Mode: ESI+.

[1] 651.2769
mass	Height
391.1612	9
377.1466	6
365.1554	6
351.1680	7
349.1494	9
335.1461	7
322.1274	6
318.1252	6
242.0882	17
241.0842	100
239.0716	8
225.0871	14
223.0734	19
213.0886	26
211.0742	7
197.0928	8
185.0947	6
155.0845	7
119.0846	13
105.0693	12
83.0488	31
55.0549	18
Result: Ion C36H43O11+, likely [M+H]+ of C36H42O11; structure open. This scan alone may not settle the call. Estimated probability 0.81. Retention 967 s.
Fragment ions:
  365.1554 C19H25O7+
  349.1494 C15H25O9+
  335.1461 C18H23O6+
  241.0842 C15H13O3+
  223.0734 C15H11O2+
  213.0886 C14H13O2+
  211.0742 C14H11O2+
  185.0947 C13H13O+
  155.0845 C12H11+
  119.0846 C9H11+
  105.0693 C8H9+
  83.0488 C5H7O+
  55.0549 C4H7+

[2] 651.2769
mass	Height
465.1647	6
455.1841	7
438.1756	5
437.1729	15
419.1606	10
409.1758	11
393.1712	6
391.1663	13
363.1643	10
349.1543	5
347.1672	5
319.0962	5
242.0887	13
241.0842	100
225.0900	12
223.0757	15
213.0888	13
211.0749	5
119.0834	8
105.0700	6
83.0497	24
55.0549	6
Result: Ion C36H43O11+, likely [M+H]+ of C36H42O11; structure open. This scan alone may not settle the call. Estimated probability 0.81. Retention 963 s.
Fragment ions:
  455.1841 C29H27O5+ loss of C7H16O6
  409.1758 C28H25O3+
  393.1712 C17H29O10+
  363.1643 C16H27O9+
  349.1543 C26H21O+
  347.1672 C16H27O8+
  319.0962 C20H15O4+
  241.0842 C15H13O3+
  223.0757 C15H11O2+
  213.0888 C14H13O2+
  211.0749 C14H11O2+
  105.0700 C8H9+
  83.0497 C5H7O+
  55.0549 C4H7+

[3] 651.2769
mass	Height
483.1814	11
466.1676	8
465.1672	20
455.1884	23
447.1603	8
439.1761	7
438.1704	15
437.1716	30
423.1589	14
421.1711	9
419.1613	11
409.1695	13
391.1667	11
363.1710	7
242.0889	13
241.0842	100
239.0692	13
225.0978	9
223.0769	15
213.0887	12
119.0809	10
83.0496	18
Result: Ion C36H43O11+, likely [M+H]+ of C36H42O11; structure open. Estimated probability 0.84. Retention 970 s.
Fragment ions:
  483.1814 C23H31O11+ loss of C13H12
  455.1884 C22H31O10+ loss of C14H12O
  447.1603 C23H27O9+
  421.1711 C18H29O11+
  409.1695 C17H29O11+
  363.1710 C27H23O+
  241.0842 C15H13O3+
  239.0692 C15H11O3+
  213.0887 C14H13O2+
  83.0496 C5H7O+

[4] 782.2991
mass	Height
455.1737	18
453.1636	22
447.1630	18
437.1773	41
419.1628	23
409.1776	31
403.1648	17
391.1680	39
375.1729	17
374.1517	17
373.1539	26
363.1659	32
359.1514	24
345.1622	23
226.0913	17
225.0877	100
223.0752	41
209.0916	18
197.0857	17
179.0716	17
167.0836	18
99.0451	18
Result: Ion formula probably C40H48NO15+. Class: Prenol lipids. This scan alone may not settle the call. Estimated probability 0.90. Retention 950 s.
Fragment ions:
  455.1737 C18H31O13+
  447.1630 C23H27O9+
  437.1773 C22H29O9+
  419.1628 C29H23O3+
  409.1776 C28H25O3+
  403.1648 C29H23O2+
  391.1680 C28H23O2+
  375.1729 C28H23O+
  374.1517 C27H20NO+
  373.1539 C28H21O+
  359.1514 C13H27O11+
  345.1622 C27H21+
  223.0752 C15H11O2+
  179.0716 C13H9N+•
  167.0836 C13H11+

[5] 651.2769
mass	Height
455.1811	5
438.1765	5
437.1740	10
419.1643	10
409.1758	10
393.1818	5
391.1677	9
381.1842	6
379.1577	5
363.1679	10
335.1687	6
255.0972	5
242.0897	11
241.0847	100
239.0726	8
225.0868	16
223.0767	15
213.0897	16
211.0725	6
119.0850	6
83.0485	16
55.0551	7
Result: Ion C36H43O11+, likely [M+H]+ of C36H42O11; structure open. This scan alone may not settle the call. Estimated probability 0.81. Retention 967 s.
Fragment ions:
  455.1811 C29H27O5+ loss of C7H16O6
  409.1758 C28H25O3+
  393.1818 C28H25O2+
  381.1842 C27H25O2+
  379.1577 C16H27O10+
  335.1687 C15H27O8+
  241.0847 C15H13O3+
  213.0897 C14H13O2+
  119.0850 C9H11+
  83.0485 C5H7O+
  55.0551 C4H7+

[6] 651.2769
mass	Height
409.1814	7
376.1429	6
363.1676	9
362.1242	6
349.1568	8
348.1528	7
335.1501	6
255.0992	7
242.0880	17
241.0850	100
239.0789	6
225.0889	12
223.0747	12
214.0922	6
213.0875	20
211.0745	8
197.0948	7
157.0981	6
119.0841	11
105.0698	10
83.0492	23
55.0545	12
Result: Ion C36H43O11+, likely [M+H]+ of C36H42O11; structure open. This scan alone may not settle the call. Estimated probability 0.81. Retention 964 s.
Fragment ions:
  409.1814 C21H29O8+
  349.1568 C26H21O+
  255.0992 C16H15O3+
  241.0850 C15H13O3+
  223.0747 C15H11O2+
  211.0745 C14H11O2+
  197.0948 C14H13O+
  119.0841 C9H11+
  105.0698 C8H9+
  83.0492 C5H7O+
  55.0545 C4H7+

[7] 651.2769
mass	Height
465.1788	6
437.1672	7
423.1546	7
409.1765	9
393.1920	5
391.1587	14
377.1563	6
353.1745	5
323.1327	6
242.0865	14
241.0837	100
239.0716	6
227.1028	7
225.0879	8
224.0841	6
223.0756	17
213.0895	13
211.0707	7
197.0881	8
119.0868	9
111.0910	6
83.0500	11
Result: Ion C36H43O11+, likely [M+H]+ of C36H42O11; structure open. This scan alone may not settle the call. Estimated probability 0.81. Retention 971 s.
Fragment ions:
  409.1765 C28H25O3+
  393.1920 C21H29O7+
  391.1587 C17H27O10+
  377.1563 C20H25O7+
  353.1745 C22H25O4+
  323.1327 C13H23O9+
  241.0837 C15H13O3+
  223.0756 C15H11O2+
  213.0895 C14H13O2+
  83.0500 C5H7O+

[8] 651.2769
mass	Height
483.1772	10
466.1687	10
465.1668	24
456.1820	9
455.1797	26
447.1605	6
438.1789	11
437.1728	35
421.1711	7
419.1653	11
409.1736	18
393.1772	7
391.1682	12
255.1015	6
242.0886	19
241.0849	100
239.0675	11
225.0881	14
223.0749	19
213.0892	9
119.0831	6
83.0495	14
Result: Ion C36H43O11+, likely [M+H]+ of C36H42O11; structure open. Class: Prenol lipids. Estimated probability 0.85. Retention 967 s.
Fragment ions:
  455.1797 C29H27O5+ loss of C7H16O6
  447.1605 C23H27O9+
  421.1711 C18H29O11+
  419.1653 C22H27O8+
  255.1015 C16H15O3+
  241.0849 C15H13O3+
  239.0675 C15H11O3+
  223.0749 C15H11O2+
  213.0892 C14H13O2+
  83.0495 C5H7O+

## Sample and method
Source: Sarcandra hainanensis
Acquired on: 6520B Q-TOF LC/MS
Study design: UPLC-MS/MS profiling of a Sarcandra hainanensis plant extract to discover lindenane sesquiterpenoids. Runs differ only by the precursor m/z range acquired; there is no comparison between experimental groups.
This injection: material: plant extract
Title: UPLC-MS/MS data of Sarcandra hainanensis extract
